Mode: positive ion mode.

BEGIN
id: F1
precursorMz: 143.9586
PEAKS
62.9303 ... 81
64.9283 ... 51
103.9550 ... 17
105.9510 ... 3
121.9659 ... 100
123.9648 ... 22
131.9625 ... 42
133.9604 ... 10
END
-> Reads as inorganic or metal-containing ion. tR 11.9 min.

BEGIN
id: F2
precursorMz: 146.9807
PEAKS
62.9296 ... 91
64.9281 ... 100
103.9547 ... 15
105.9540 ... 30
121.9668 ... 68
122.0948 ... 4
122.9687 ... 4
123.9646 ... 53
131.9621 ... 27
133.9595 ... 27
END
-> Reads as inorganic or metal-containing ion. tR 11.5 min.

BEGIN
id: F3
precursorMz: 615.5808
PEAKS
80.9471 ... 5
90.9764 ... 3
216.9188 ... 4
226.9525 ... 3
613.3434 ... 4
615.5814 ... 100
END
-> Ion formula C38H76N2NaO2+; adduct and structure open. This ion alone may not settle the call. tR 12.0 min.

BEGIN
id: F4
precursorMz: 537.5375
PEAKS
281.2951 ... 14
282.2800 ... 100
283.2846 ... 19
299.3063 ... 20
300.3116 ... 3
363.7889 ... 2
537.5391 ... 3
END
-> [M+H]+ of C34H68N2O2; a weak lead is N-[2-(hexadecanoylamino)ethyl]hexadecanamide, CCCCCCCCCCCCCCCC(=O)NCCNC(=O)CCCCCCCCCCCCCCC or something close to it. Class: Fatty Acyls. tR 11.5 min.
Peak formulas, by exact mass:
537.5391 C34H69N2O2+ precursor
299.3063 C18H39N2O+
282.2800 C18H36NO+
281.2951 C18H37N2+
Ranked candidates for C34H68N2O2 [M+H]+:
68% N-[2-(hexadecanoylamino)ethyl]hexadecanamide, CCCCCCCCCCCCCCCC(=O)NCCNC(=O)CCCCCCCCCCCCCCC
32% not listed

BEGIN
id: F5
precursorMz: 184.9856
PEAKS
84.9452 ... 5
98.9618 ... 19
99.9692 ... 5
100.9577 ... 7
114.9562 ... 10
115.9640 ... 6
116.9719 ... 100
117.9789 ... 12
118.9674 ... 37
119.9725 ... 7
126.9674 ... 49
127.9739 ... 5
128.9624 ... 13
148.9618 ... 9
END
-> Reads as inorganic or metal-containing ion. tR 12.2 min.

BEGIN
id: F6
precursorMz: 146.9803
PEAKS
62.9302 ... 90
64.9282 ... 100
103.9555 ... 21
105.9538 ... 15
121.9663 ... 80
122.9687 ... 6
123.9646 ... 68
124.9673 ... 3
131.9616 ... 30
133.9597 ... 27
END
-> Reads as inorganic or metal-containing ion. tR 12.1 min.

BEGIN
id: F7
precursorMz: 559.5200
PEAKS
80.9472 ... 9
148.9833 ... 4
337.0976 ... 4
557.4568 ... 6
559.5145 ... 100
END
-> Reads as inorganic or metal-containing ion. A better scan would help confirm this. tR 11.4 min.

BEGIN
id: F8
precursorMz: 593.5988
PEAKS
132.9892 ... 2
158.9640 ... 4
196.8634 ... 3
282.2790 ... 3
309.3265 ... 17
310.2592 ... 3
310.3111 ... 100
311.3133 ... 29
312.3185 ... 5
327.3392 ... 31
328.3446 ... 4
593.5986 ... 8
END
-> Ion formula probably C38H77N2O2+. This spectrum alone may not be enough to confirm it. tR 12.1 min.
Peak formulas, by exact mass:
593.5986 C38H77N2O2+ precursor
310.3111 C20H40NO+
309.3265 C20H41N2+
Ranked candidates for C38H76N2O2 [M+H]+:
52% CCCCCCCCCCCCCCCCCC(=O)NCCNC(=O)CCCCCCCCCCCCCCCCC
3% N-(2-aminoethyl)-N-octadecanoyloctadecanamide, CCCCCCCCCCCCCCCCCC(=O)N(CCN)C(=O)CCCCCCCCCCCCCCCCC
45% not listed

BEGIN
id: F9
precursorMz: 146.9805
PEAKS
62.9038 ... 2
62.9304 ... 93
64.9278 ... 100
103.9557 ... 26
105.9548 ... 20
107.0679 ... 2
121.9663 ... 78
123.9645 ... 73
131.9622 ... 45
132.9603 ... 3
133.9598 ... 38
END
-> Reads as inorganic or metal-containing ion. tR 12.0 min.

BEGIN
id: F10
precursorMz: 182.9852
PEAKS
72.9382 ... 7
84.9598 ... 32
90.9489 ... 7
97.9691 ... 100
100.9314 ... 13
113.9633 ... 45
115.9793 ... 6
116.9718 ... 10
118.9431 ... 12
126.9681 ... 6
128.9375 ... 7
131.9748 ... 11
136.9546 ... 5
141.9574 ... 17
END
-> Reads as inorganic or metal-containing ion. tR 12.4 min.

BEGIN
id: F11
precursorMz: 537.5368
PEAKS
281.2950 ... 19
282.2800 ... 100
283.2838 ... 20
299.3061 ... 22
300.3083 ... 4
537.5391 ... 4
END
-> [M+H]+ of C34H68N2O2; a weak lead is N-[2-(hexadecanoylamino)ethyl]hexadecanamide, CCCCCCCCCCCCCCCC(=O)NCCNC(=O)CCCCCCCCCCCCCCC or something close to it. Class: Fatty Acyls. tR 11.5 min.
Peak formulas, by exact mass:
537.5391 C34H69N2O2+ precursor
299.3061 C18H39N2O+
282.2800 C18H36NO+
281.2950 C18H37N2+
Ranked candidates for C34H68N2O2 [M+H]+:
68% N-[2-(hexadecanoylamino)ethyl]hexadecanamide, CCCCCCCCCCCCCCCC(=O)NCCNC(=O)CCCCCCCCCCCCCCC
32% not listed

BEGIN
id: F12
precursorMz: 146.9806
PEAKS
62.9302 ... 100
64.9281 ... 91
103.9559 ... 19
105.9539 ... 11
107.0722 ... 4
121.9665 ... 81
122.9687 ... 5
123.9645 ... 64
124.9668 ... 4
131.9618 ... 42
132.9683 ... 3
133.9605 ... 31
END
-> Reads as inorganic or metal-containing ion. tR 12.0 min.

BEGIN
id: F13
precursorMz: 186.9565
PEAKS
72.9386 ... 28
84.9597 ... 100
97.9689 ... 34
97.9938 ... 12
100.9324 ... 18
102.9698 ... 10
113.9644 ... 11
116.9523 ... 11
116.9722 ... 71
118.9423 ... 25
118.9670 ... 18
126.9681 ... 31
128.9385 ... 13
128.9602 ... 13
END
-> Reads as inorganic or metal-containing ion. tR 12.4 min.

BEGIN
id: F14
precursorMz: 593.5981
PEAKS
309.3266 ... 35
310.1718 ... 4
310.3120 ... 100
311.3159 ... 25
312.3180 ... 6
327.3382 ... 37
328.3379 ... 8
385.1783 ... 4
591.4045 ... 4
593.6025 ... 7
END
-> Ion formula C38H77N2O2+; adduct and structure open. tR 12.0 min.

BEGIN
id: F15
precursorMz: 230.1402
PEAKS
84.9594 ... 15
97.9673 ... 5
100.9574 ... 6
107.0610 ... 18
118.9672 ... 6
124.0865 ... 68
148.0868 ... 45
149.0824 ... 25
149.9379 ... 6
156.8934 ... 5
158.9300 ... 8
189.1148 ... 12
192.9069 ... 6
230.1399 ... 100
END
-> Ion formula probably C12H16N5+. A better scan would help confirm this. tR 12.3 min.
Peak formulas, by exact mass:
230.1399 C12H16N5+ precursor
149.0824 C7H9N4+ (C5H7N lost)
148.0868 C8H10N3+ (C4H6N2 lost)
124.0865 C6H10N3+ (C6H6N2 lost)
107.0610 C6H7N2+ (C6H9N3 lost)

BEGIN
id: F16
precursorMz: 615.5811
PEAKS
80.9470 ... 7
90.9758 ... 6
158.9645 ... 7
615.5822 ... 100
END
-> Reads as inorganic or metal-containing ion. A better scan would help confirm this. tR 12.0 min.

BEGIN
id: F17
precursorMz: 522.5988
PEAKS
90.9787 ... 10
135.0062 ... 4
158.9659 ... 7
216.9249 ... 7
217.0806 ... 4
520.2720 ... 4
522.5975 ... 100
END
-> Reads as inorganic or metal-containing ion. tR 11.9 min.

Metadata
Species: Acinonyx jubatus
Instrument: maXis
Study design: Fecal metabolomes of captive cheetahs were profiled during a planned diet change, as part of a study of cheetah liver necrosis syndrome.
Extract: 50% methanol
Treatment: beef-only diet
Method: C18 UHPLC, maXis Q-TOF, positive mode
Material: feces
Project: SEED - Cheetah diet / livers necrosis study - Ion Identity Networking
